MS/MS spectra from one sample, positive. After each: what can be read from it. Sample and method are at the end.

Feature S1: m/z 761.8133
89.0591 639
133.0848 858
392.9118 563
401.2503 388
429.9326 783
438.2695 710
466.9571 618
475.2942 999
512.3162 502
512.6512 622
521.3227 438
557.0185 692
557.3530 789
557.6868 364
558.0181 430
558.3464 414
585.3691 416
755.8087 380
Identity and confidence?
Small ions: 89.0591 C4H9O2+. Formula: undetermined. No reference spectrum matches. Retention time: 4.3 min.

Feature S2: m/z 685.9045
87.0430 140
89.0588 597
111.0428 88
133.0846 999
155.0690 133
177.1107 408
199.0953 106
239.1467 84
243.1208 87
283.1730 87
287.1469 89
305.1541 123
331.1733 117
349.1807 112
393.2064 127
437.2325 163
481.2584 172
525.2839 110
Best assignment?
Small ions: 89.0588 C4H9O2+, 87.0430 C4H7O2+. Formula: undetermined. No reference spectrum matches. Retention time: 4.0 min.

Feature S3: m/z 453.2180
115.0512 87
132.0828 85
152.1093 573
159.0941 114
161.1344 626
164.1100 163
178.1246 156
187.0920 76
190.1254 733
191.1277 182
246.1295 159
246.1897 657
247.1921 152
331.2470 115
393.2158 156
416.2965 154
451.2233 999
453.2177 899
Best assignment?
Formula: undetermined. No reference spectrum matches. Retention time: 3.1 min.

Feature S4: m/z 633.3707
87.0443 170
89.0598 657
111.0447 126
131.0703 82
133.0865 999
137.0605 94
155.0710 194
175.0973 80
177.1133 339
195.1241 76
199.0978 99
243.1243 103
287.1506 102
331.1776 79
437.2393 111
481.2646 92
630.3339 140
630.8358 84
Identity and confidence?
Small ions: 137.0605 C8H9O2+, 133.0865 C6H13O3+, 111.0447 C6H7O2+, 89.0598 C4H9O2+, 87.0443 C4H7O2+. Formula: undetermined. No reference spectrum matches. Retention time: 3.9 min.

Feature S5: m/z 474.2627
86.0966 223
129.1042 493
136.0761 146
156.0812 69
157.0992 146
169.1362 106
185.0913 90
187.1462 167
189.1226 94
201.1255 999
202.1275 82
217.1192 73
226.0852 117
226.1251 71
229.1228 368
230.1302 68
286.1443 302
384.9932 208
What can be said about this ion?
Best ion formula, uncertain: C25H36N3O6+. A better scan would help confirm this. Retention time: 2.7 min.
Structure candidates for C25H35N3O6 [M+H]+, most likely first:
  Di-dihydrocaffeoyl spermidine, O=C(CCc1ccc(O)c(O)c1)NCCCCNCCCNC(=O)CCc1ccc(O)c(O)c1 (0.37)
  NCCCCN(CCCNC(=O)CCc1ccc(O)c(O)c1)C(=O)CCc1ccc(O)c(O)c1 (0.03)
  something else (0.60)
Assigned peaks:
  86.0966 = C5H12N+
  136.0761 = C8H10NO+
  156.0812 = C11H10N+
  185.0913 = C8H13N2O3+
  189.1226 = C8H17N2O3+
  217.1192 = C9H17N2O4+
  226.0852 = C14H12NO2+
  229.1228 = C15H17O2+
  286.1443 = C17H20NO3+ (loss of C8H16N2O3)

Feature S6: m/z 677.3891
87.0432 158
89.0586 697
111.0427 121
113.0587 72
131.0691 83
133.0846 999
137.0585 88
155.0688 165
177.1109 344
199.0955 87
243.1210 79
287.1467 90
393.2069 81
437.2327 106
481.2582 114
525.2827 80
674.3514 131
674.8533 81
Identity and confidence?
Small ions: 89.0586 C4H9O2+, 87.0432 C4H7O2+. Formula: undetermined. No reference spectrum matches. Retention time: 4.0 min.

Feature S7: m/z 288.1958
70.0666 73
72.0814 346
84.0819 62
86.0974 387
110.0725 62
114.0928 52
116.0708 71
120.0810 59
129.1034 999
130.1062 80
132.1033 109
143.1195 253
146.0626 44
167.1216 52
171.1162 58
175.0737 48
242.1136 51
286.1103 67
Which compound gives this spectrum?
Small ions: 171.1162 C13H15+, 120.0810 C8H10N+, 116.0708 C5H10NO2+, 86.0974 C5H12N+, 72.0814 C4H10N+. Formula: undetermined. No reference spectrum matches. Retention time: 2.5 min.

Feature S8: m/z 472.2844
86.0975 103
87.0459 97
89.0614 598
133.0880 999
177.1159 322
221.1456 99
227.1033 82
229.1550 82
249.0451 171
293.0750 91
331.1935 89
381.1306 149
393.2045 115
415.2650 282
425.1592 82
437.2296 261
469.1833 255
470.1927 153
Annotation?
Formula: undetermined. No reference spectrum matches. Retention time: 3.0 min.

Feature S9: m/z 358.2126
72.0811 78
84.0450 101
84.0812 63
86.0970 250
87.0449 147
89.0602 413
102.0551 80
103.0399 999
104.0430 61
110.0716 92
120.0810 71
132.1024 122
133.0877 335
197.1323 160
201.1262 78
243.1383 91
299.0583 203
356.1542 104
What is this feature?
Small ions: 132.1024 C6H14NO2+, 120.0810 C8H10N+, 102.0551 C4H8NO2+, 89.0602 C4H9O2+, 87.0449 C4H7O2+, 86.0970 C5H12N+, 84.0812 C5H10N+, 84.0450 C4H6NO+, 72.0811 C4H10N+. Formula: undetermined. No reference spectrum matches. Retention time: 2.7 min.

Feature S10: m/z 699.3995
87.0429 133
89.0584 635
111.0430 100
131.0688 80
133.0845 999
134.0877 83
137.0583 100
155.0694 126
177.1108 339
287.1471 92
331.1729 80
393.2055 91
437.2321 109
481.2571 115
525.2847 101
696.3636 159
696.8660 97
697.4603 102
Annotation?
Small ions: 89.0584 C4H9O2+, 87.0429 C4H7O2+. Formula: undetermined. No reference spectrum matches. Retention time: 4.0 min.

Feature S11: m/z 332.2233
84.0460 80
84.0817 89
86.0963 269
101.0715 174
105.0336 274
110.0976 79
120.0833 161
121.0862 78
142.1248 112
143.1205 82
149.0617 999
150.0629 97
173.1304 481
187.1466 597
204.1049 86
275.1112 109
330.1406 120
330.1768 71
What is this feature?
Small ions: 101.0715 C4H9N2O+, 86.0963 C5H12N+, 84.0817 C5H10N+. Formula: undetermined. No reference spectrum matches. Retention time: 2.5 min.

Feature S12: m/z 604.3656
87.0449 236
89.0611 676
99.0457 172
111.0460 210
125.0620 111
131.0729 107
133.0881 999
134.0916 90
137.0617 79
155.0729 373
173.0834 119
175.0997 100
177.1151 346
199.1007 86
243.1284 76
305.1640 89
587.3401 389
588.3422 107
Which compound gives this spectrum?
Losses from the precursor: NH3 to 587.3401. Small ions: 87.0449 C4H7O2+. Formula: undetermined. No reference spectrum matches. Retention time: 3.3 min.

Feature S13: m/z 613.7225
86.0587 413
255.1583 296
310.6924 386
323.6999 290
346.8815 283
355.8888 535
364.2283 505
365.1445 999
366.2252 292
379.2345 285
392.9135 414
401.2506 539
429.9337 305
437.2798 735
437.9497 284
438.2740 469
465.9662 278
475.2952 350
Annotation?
Small ions: 86.0587 C4H8NO+. Formula: undetermined. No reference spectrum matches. Retention time: 4.1 min.

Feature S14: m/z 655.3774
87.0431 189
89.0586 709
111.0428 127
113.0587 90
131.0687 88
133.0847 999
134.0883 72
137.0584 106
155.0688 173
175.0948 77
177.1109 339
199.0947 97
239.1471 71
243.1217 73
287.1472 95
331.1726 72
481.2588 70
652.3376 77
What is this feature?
Small ions: 89.0586 C4H9O2+, 87.0431 C4H7O2+. Formula: undetermined. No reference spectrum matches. Retention time: 4.0 min.

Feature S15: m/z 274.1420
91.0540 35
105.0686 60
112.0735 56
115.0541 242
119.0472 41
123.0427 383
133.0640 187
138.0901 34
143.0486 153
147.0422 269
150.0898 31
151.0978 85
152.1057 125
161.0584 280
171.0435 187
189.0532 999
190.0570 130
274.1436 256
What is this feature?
Tentatively O=C(C=CC=Cc1ccc(O)c(O)c1)N1CCCCC1 (C16H19NO3, [M+H]+). Retention time: 4.3 min.
Structure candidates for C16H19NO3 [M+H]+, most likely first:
  O=C(C=CC=Cc1ccc(O)c(O)c1)N1CCCCC1 (0.65)
  O=C(C=CC=Cc1cccc(O)c1O)N1CCCCC1 (in silico) (0.03)
  something else (0.32)
Assigned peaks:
  105.0686 = C8H9+ (loss of C8H11NO3)
  115.0541 = C9H7+ (loss of C7H13NO3)
  123.0427 = C7H7O2+ (loss of C9H13NO)
  133.0640 = C9H9O+ (loss of C7H11NO2)
  143.0486 = C10H7O+ (loss of C6H13NO2)
  152.1057 = C9H14NO+ (loss of C7H6O2)
  161.0584 = C10H9O2+ (loss of C6H11NO)
  171.0435 = C11H7O2+ (loss of C5H13NO)
  189.0532 = C11H9O3+ (loss of C5H11N)
  274.1436 = C16H20NO3+ precursor

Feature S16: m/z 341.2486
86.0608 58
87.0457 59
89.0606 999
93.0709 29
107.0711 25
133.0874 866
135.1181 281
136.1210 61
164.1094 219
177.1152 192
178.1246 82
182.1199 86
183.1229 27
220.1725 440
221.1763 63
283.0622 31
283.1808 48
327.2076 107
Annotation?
Small ions: 89.0606 C4H9O2+, 86.0608 C4H8NO+. Formula: undetermined. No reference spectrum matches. Retention time: 2.7 min.

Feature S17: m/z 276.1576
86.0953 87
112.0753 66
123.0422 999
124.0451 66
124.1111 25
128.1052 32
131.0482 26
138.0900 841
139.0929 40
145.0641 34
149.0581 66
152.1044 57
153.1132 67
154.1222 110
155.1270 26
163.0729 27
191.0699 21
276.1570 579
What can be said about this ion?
Composition C16H22NO3+; not identified further. A better scan would help confirm this. Retention time: 4.3 min.

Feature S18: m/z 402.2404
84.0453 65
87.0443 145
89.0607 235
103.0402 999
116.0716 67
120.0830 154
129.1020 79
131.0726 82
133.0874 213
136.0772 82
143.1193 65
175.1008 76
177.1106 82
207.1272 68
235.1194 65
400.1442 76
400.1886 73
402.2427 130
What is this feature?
Small ions: 87.0443 C4H7O2+, 84.0453 C4H6NO+. Formula: undetermined. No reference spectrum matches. Retention time: 3.0 min.

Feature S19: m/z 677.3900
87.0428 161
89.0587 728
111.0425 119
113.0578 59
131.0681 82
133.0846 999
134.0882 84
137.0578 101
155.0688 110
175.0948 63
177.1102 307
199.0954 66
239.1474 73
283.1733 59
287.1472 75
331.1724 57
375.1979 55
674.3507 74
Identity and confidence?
Small ions: 89.0587 C4H9O2+, 87.0428 C4H7O2+. Formula: undetermined. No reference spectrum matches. Retention time: 4.0 min.

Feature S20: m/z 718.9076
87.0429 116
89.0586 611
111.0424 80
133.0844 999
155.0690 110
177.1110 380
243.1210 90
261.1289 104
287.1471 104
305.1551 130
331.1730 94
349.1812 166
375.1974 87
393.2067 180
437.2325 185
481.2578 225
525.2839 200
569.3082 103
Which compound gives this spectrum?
Small ions: 89.0586 C4H9O2+, 87.0429 C4H7O2+. Formula: undetermined. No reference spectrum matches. Retention time: 4.0 min.

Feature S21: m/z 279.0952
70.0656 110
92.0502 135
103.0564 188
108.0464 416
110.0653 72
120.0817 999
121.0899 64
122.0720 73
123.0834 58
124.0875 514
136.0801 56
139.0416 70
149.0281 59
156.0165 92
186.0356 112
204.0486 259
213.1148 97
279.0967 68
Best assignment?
Small ions: 92.0502 C6H6N+, 70.0656 C4H8N+. Formula: undetermined. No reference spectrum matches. Retention time: 2.8 min.

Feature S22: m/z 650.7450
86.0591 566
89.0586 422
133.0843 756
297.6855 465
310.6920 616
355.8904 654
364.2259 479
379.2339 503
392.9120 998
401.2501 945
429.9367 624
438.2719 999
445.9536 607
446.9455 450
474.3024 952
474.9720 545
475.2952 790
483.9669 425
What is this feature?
Small ions: 89.0586 C4H9O2+, 86.0591 C4H8NO+. Formula: undetermined. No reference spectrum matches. Retention time: 4.1 min.

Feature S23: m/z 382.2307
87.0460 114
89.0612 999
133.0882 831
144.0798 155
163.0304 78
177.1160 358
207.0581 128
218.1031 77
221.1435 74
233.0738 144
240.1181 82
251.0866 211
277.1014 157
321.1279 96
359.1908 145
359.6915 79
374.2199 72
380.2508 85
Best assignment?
Small ions: 144.0798 C10H10N+. Formula: undetermined. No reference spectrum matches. Retention time: 3.7 min.

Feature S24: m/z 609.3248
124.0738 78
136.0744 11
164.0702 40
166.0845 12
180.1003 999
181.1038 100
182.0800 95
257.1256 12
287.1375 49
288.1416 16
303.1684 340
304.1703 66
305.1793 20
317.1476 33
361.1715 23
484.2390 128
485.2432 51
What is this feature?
Likely formula C33H44N4O7 ([M+H]+, ion C33H45N4O7+). Class: Tetrapyrroles and derivatives. Retention time: 4.6 min.
Structure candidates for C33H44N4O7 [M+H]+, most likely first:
  CCC1=C(C)C(Cc2[nH]c(Cc3[nH]c(CC4NC(=O)C(C)=C4CCO)c(C)c3CCC(=O)O)c(CCC(=O)O)c2C)NC1=O (0.30)
  CC=C1C(=O)NC(Cc2[nH]c(Cc3[nH]c(=CC4NC(=O)C(C)C4CC)c(=CO)c3CCC(=O)O)c(CCC(=O)O)c2C)C1C (0.04)
  CCC1C(=O)NC(Cc2[nH]c(Cc3[nH]c(C=C4NC(=O)C(C)C4CC)c(C)c3CCC(=O)O)c(CCC(=O)O)c2C)C1=CO (0.04)
  something else (0.62)
Assigned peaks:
  182.0800 = C9H12NO3+
  287.1375 = C16H19N2O3+
  303.1684 = C17H23N2O3+

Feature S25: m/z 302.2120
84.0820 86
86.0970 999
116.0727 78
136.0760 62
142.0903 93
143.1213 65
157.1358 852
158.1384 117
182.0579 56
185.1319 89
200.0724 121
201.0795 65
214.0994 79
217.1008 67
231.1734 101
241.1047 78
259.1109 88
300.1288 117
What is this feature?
Small ions: 136.0760 C8H10NO+, 86.0970 C5H12N+. Formula: undetermined. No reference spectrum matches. Retention time: 2.6 min.

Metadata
Species: Homo sapiens
Acquired on: maXis
Preparation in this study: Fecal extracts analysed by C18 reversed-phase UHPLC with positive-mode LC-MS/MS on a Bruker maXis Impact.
Time: baseline
Method: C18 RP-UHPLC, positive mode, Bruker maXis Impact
Treatment: baseline before ketone supplementation
Material: feces
Project: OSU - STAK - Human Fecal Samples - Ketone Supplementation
